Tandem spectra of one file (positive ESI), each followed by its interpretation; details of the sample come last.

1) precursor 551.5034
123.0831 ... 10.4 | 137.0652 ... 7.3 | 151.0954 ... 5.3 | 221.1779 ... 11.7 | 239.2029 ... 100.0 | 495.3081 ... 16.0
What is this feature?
The ion is C35H67O4+. A better scan would help confirm this. Elutes at 71.4 min.

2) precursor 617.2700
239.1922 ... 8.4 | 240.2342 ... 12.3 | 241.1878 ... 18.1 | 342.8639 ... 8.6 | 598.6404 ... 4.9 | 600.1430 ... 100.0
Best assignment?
Best ion formula, uncertain: C30H36F7N4O2+. Much of the strong signal is not assigned to this ion. Elutes at 32.8 min.

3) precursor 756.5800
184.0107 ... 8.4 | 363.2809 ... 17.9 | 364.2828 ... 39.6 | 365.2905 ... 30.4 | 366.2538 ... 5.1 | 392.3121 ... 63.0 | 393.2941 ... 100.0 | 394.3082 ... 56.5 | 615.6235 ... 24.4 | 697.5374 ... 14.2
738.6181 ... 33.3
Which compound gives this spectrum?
Best ion formula, uncertain: C43H81NO7P+. What was isolated is the M+2 isotope of that ion. Elutes at 51.0 min.

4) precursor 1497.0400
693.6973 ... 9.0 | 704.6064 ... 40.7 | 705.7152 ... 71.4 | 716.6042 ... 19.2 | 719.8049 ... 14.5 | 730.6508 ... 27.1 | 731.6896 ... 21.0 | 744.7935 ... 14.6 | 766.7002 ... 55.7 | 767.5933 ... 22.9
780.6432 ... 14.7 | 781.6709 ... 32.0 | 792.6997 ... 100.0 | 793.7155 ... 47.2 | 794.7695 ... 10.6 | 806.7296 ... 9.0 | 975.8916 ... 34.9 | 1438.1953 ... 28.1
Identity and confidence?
Best ion formula, uncertain: C83H152NO17P2+. A better scan would help confirm this. Much of the strong signal is not assigned to this ion. Elutes at 41.2 min.

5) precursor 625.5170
91.0541 ... 33.3 "C7H7+" | 93.0698 ... 24.2 "C7H9+" | 95.0854 ... 62.6 "C7H11+" | 97.1010 ... 19.6 "C7H13+" | 105.0698 ... 25.5 "C8H9+" | 107.0853 ... 16.2 "C8H11+" | 109.1010 ... 35.5 "C8H13+" | 117.0697 ... 24.7 "C9H9+" | 119.0853 ... 34.8 "C9H11+" | 121.1010 ... 23.5 "C9H13+"
123.1167 ... 15.5 "C9H15+" | 131.0853 ... 37.4 "C10H11+" | 133.1009 ... 22.4 "C10H13+" | 145.1010 ... 20.1 "C11H13+" | 201.1634 ... 12.9 "C15H21+" | 339.2888 ... 28.5 "C21H39O3+" | 341.3042 ... 100.0 "C21H41O3+" | 625.5185 ... 25.4 "C41H69O4+ precursor"
Best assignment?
Best ion formula, uncertain: C41H69O4+. Elutes at 42.1 min.

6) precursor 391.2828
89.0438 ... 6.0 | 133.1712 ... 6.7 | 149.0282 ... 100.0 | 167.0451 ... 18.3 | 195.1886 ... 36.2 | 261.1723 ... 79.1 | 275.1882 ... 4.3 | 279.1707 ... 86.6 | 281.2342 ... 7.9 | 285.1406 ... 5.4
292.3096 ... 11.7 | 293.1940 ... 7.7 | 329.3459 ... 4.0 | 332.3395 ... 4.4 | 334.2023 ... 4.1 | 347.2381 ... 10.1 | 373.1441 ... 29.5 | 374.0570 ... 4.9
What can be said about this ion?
Best ion formula, uncertain: C24H39O4+. Much of the strong signal is not assigned to this ion. Elutes at 80.7 min.

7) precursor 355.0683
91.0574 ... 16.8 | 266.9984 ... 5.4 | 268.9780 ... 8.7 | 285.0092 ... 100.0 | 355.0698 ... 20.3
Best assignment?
Reads as siloxane background ion. Estimated probability 0.95. Elutes at 40.4 min.

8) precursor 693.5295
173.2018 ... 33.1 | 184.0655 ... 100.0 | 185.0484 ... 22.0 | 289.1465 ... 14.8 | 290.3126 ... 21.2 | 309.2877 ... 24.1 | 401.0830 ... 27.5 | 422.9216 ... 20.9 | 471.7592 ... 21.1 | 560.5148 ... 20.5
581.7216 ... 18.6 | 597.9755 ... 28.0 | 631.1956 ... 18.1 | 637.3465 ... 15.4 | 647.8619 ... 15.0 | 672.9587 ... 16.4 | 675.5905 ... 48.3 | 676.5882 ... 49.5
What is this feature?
Fragments with one fitting formula: 173.2018 C10H25N2+. Elutes at 82.0 min.

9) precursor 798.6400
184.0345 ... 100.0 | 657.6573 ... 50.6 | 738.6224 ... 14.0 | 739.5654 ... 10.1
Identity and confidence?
Mass differences fit C3H9N to 739.5654, C2H4O2 to 738.6224. Elutes at 52.4 min.

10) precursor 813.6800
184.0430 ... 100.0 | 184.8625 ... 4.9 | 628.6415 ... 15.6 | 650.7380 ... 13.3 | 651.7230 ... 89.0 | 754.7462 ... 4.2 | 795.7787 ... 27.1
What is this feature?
Best ion formula, uncertain: C47H94N2O6P+. A better scan would help confirm this. Elutes at 55.5 min.

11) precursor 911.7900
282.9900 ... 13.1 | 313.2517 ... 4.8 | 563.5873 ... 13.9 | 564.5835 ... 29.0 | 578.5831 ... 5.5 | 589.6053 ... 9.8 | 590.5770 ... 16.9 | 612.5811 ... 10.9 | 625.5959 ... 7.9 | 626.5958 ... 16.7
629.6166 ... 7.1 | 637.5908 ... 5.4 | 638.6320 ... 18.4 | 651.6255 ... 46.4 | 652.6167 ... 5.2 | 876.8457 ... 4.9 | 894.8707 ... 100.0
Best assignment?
Best ion formula, uncertain: C58H104NO6+. What was isolated is the M+1 isotope of that ion. Estimated probability 0.87. Elutes at 66.7 min.

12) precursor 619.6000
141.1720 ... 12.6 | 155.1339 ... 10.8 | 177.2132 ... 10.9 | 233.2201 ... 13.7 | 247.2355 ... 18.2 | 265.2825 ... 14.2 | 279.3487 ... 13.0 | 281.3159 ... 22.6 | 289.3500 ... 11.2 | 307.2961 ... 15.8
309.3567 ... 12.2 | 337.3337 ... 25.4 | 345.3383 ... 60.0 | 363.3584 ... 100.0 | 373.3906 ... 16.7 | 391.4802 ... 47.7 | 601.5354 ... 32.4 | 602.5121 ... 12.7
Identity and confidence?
Not annotated. Elutes at 72.4 min.

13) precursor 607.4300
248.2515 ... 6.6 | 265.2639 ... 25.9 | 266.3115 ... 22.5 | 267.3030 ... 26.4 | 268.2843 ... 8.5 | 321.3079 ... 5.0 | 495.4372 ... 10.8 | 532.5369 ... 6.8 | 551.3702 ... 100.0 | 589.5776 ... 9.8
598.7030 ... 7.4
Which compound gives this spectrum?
Mass differences fit C4H8 to 551.3702. Tentative formulas, best first: C34H59N2O7+ 0.13. Elutes at 81.2 min.

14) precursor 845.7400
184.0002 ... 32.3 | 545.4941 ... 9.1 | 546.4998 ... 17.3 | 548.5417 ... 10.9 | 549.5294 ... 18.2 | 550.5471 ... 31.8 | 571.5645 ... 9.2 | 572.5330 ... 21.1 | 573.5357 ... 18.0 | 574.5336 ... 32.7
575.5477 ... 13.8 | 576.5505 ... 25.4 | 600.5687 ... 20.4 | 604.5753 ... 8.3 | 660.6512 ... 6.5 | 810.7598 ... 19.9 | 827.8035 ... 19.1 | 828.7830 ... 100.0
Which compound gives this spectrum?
Best ion formula, uncertain: C53H98NO6+. What was isolated is the M+1 isotope of that ion. Elutes at 65.3 min.

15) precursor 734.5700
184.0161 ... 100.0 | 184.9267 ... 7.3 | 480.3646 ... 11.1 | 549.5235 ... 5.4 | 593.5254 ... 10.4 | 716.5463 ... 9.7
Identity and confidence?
Tentative formulas, best first: C40H81NO8P+ 0.20. Elutes at 34.3 min.

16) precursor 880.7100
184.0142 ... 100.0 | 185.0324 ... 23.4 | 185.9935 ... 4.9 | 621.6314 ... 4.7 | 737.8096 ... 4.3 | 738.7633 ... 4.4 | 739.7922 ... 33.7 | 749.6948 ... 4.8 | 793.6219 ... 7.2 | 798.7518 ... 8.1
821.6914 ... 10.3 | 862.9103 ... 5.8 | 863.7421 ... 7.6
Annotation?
The ion is C52H99NO7P+. A better scan would help confirm this. Elutes at 57.7 min.

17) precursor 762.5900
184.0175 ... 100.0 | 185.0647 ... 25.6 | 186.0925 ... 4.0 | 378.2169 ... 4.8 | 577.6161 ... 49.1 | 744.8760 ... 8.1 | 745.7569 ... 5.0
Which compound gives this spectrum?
Best ion formula, uncertain: C44H81N3O5P+. This ion alone may not settle the call. Estimated probability 0.52. Elutes at 85.5 min.

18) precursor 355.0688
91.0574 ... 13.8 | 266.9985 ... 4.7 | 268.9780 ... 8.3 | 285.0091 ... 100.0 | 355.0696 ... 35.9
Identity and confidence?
Reads as siloxane background ion. Estimated probability 0.95. Elutes at 27.7 min.

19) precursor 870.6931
183.9915 ... 100.0 "C7H5O4P+•" | 525.3808 ... 6.5 | 623.6248 ... 4.7 | 769.5118 ... 6.6 | 794.7313 ... 4.3 | 811.6512 ... 7.6 | 852.6480 ... 9.6 | 853.7737 ... 5.4
Best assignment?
A weak lead: PC 42:2, C50H97NO8P, [M]+. Estimated probability 0.58. Elutes at 58.4 min.

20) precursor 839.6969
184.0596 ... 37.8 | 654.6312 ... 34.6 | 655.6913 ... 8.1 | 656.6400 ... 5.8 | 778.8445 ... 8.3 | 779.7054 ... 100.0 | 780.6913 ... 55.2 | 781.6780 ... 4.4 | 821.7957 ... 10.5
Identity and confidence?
Best ion formula, uncertain: C49H96N2O6P+. A better scan would help confirm this. Elutes at 54.6 min.

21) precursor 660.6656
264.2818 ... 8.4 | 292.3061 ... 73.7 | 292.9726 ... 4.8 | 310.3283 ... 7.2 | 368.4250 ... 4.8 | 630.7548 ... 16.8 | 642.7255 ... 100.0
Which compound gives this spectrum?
The ion is C44H86NO2+. A better scan would help confirm this. Much of the strong signal is not assigned to this ion. Elutes at 63.0 min.

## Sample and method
Source: Homo sapiens
Mass spectrometer: LTQ Orbitrap Velos
Preparation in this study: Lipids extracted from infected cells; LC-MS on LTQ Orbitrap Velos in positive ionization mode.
Strain: 2B4
Time: 60 h post-infection
Method: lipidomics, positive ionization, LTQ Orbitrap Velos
Treatment: mock infection
Dose: MOI 5
Material: cells
Title: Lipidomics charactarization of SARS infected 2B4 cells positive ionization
Tags: proteomics
Accession: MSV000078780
